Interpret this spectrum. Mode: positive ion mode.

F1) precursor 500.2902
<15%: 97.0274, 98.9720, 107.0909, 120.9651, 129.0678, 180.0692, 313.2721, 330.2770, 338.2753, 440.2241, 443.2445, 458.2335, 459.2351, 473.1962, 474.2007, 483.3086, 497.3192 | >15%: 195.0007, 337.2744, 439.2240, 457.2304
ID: Best ion formula, uncertain: C22H45NO9P+. The selected precursor is its M+2 isotope peak. tR 394 s.

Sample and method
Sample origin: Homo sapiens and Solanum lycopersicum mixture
Acquired on: maXis
Study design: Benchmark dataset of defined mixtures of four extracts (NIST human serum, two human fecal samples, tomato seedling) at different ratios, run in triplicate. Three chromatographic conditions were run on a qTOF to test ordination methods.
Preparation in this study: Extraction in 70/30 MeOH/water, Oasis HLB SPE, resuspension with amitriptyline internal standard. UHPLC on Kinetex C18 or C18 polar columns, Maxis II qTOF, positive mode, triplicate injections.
Run details: serum percent: 0; material: mixture of human serum (NIST SRM 1950), human fecal extracts and tomato seedling extract; extract: 70/30 methanol/water, SPE Oasis HLB
Title: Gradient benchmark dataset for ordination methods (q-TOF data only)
